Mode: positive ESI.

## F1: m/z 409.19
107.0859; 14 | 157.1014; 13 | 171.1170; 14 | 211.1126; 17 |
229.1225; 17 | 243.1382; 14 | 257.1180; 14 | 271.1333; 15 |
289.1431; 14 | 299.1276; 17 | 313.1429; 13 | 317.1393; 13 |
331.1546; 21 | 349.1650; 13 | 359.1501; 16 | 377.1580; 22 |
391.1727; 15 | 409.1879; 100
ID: Reads as calcium adduct ion (CaC17H36NO5Cl+). This scan alone may not settle the call. RT 8.3 min.

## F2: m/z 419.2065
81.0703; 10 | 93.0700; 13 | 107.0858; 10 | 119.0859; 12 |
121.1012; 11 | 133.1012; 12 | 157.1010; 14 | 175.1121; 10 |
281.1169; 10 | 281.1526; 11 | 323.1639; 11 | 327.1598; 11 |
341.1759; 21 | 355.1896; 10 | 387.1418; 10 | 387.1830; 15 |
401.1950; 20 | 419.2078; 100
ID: Fragments with one fitting formula: 133.1012 C10H13+, 121.1012 C9H13+, 119.0859 C9H11+, 107.0858 C8H11+, 93.0700 C7H9+, 81.0703 C6H9+. No confident formula. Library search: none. RT 8.3 min.

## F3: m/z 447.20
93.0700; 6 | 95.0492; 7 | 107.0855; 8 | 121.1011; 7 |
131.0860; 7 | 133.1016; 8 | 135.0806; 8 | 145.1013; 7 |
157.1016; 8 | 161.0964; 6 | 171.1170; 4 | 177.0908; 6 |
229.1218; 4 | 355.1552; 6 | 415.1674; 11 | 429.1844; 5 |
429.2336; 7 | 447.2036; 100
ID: Fragments with one fitting formula: 171.1170 C13H15+, 133.1016 C10H13+, 131.0860 C10H11+, 121.1011 C9H13+, 107.0855 C8H11+, 93.0700 C7H9+. No confident formula. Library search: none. RT 8.5 min.

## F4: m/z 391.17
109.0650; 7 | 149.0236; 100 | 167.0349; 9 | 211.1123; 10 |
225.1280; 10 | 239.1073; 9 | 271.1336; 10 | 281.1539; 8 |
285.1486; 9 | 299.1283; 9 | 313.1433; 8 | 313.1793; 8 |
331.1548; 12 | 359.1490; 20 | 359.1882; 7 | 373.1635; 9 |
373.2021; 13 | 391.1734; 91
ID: No confident formula. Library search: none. RT 8.5 min.

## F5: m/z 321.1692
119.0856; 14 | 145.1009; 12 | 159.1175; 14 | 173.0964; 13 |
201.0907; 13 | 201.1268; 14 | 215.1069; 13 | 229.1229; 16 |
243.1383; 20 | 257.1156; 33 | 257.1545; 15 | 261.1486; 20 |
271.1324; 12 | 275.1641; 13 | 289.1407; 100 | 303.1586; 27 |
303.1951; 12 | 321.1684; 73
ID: Fragments with one fitting formula: 159.1175 C12H15+, 119.0856 C9H11+. No confident formula. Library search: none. RT 8.6 min.

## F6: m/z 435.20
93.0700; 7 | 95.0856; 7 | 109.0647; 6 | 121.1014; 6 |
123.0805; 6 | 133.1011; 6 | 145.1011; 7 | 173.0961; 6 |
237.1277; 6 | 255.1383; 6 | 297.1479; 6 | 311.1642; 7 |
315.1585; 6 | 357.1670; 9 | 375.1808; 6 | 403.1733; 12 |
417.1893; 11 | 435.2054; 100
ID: Fragments with one fitting formula: 133.1011 C10H13+, 121.1014 C9H13+, 95.0856 C7H11+, 93.0700 C7H9+. No confident formula. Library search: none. RT 8.6 min.

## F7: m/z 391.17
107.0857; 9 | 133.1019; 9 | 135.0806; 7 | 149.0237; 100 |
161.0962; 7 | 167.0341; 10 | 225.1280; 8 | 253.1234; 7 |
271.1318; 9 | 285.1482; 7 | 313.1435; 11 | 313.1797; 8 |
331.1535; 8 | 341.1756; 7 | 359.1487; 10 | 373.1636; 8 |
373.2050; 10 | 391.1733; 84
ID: Fragments with one fitting formula: 133.1019 C10H13+, 107.0857 C8H11+. No confident formula. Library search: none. RT 8.6 min.

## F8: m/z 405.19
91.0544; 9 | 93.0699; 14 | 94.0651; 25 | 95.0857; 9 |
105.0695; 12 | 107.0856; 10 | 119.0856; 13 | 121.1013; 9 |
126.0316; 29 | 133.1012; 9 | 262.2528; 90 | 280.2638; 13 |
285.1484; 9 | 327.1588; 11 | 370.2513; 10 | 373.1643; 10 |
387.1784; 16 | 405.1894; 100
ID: Fragments with one fitting formula: 133.1012 C10H13+, 121.1013 C9H13+, 119.0856 C9H11+, 107.0856 C8H11+, 105.0695 C8H9+, 95.0857 C7H11+, 94.0651 C6H8N+, 93.0699 C7H9+, 91.0544 C7H7+. No confident formula. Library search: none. RT 8.6 min.

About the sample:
Source given for the study: environmental samples
Mass spectrometer: Q Exactive
This injection: extract: PPL solid-phase extraction, methanol elution; latitude and longitude as deposited: 34.85 N, 121.45 W; method: C18 reverse phase, positive ESI, Q Exactive; material: seawater dissolved organic matter
Data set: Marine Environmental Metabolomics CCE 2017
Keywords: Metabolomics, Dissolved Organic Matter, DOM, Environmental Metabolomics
